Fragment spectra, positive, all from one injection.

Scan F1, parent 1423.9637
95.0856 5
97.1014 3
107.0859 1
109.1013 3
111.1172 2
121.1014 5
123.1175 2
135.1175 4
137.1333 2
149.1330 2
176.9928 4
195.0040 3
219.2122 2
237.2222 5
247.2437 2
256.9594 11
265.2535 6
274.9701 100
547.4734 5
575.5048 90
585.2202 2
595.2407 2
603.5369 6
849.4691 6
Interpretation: Tentatively the lipid CL 68:4 (C77H142O17P2, [M+Na]+). Estimated probability 0.53. Elutes at 25.1 min.

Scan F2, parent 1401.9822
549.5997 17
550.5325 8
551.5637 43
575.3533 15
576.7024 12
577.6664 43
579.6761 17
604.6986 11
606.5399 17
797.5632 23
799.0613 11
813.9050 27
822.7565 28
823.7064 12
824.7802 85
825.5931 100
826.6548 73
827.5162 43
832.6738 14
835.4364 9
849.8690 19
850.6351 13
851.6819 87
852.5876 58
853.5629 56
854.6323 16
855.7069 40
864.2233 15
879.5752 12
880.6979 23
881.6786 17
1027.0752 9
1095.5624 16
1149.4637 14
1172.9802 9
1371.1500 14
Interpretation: Ion formula probably C77H143O17P2+. This ion alone may not settle the call. Much of the strong signal is not assigned to this ion. Elutes at 25.1 min.

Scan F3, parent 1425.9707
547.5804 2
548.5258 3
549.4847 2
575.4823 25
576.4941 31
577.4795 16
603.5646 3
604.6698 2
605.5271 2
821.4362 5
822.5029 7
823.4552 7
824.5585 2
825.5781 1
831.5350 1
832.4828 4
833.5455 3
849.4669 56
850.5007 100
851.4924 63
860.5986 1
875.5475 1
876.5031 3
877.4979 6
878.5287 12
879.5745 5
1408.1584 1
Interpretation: Ion formula probably C77H142NaO17P2+. What was isolated is the M+2 isotope of that ion. Elutes at 25.1 min.

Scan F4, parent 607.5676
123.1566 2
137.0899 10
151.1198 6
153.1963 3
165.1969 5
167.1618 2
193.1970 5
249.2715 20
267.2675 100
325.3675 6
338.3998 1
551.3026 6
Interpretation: Composition C39H75O4+; not identified further. This scan alone may not settle the call. Elutes at 25.2 min.

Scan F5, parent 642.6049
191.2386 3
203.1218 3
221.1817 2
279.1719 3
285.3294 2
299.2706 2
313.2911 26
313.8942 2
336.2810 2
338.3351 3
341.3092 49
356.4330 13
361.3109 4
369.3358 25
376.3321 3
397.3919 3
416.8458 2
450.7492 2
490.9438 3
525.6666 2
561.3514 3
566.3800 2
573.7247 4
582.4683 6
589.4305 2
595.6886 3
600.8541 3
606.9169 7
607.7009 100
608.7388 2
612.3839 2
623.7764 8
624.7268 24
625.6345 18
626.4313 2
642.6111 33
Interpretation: Ion formula probably C39H80NO5+. Elutes at 25.2 min.

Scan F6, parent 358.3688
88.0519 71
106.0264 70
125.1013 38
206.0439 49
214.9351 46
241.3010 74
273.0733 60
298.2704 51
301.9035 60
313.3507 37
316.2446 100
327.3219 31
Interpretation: Ion formula probably C22H48NO2+. Elutes at 25.2 min.

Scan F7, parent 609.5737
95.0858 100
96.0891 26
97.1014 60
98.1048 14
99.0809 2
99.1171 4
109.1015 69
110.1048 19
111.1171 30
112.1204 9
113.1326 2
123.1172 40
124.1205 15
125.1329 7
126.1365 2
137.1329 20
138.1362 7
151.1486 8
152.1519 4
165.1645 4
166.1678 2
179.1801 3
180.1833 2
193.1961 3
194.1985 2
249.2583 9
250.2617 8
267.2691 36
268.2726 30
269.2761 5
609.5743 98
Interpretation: Fragments with one fitting formula: 123.1172 C9H15+, 111.1171 C8H15+, 109.1015 C8H13+, 97.1014 C7H13+, 95.0858 C7H11+. Formula candidates: C41H73N2O+, score 0.19. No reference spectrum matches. Elutes at 25.2 min.

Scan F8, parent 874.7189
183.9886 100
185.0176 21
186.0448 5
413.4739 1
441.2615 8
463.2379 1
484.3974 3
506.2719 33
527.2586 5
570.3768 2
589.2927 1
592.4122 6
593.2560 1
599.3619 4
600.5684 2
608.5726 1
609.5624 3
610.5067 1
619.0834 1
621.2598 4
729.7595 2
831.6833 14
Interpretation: Ion formula probably C50H99NO8P+. What was isolated is the M+2 isotope of that ion. Elutes at 25.3 min.

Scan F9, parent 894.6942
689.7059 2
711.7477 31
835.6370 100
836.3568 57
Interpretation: Composition C50H98NNaO8P+; not identified further. This ion alone may not settle the call. Elutes at 25.3 min.

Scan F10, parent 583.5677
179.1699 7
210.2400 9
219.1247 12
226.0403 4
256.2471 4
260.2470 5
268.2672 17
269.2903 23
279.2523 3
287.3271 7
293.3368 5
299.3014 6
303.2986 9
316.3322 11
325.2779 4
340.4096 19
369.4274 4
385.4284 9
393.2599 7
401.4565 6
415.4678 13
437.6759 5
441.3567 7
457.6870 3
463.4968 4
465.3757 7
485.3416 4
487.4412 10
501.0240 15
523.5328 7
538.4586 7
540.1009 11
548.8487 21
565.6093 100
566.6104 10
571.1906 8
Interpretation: Ion formula probably C37H75O4+. This scan alone may not settle the call. Much of the strong signal is not assigned to this ion. Elutes at 25.3 min.

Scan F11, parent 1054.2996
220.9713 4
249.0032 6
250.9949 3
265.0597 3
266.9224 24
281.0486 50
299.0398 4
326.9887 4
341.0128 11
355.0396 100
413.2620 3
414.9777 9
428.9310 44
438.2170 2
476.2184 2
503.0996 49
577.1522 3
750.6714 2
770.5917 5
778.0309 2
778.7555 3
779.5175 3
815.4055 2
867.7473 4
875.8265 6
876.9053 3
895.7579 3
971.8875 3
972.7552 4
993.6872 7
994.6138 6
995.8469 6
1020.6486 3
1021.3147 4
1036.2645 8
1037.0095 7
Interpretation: Likely siloxane background ion. This scan alone may not settle the call. Estimated probability 0.93. Elutes at 25.4 min.

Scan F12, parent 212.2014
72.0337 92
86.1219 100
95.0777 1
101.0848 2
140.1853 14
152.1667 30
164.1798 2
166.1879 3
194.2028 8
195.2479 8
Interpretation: Ion formula probably C13H26NO+. Much of the strong signal is not assigned to this ion. Elutes at 25.4 min.

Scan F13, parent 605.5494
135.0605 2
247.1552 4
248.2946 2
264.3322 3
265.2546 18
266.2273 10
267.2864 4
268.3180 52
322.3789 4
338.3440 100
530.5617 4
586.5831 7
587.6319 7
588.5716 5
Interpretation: Ion formula probably C37H74NaO4+. This ion alone may not settle the call. Elutes at 25.4 min.

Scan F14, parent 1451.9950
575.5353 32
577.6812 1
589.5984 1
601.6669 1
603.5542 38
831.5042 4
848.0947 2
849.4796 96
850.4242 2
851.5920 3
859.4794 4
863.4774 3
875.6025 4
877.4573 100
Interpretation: Ion formula probably C79H146NaO17P2+. This scan alone may not settle the call. Much of the strong signal is not assigned to this ion. Elutes at 25.5 min.

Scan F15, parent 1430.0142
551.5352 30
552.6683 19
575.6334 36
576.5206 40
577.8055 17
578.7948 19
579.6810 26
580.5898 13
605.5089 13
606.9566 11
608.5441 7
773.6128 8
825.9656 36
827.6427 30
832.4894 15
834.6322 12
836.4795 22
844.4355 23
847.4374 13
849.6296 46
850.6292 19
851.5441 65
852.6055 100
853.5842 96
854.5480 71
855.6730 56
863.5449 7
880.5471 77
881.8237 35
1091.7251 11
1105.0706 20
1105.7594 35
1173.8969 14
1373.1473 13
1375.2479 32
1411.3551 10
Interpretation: Ion formula probably C79H147O17P2+. This ion alone may not settle the call. Much of the strong signal is not assigned to this ion. Elutes at 25.5 min.

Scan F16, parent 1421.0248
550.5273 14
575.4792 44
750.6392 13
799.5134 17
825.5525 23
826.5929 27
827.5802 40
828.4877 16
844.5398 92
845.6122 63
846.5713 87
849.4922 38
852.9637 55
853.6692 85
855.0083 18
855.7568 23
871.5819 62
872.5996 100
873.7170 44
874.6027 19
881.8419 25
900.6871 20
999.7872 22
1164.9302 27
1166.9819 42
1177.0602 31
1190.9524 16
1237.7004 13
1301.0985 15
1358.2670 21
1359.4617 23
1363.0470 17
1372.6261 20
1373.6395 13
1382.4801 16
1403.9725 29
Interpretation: Ion formula probably C77H148NO17P2+. This scan alone may not settle the call. Much of the strong signal is not assigned to this ion. Elutes at 25.6 min.

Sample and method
Organism: Homo sapiens
Instrument: LTQ Orbitrap Velos
Preparation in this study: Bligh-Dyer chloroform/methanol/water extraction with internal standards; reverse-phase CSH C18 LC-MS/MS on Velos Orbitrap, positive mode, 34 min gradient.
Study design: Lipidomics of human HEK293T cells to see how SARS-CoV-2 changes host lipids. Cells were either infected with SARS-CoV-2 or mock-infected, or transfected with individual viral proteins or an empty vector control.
Treatment: viral protein NSP2 plasmid
Strain: HEK293T
Time: 48 h
Material: cells
Data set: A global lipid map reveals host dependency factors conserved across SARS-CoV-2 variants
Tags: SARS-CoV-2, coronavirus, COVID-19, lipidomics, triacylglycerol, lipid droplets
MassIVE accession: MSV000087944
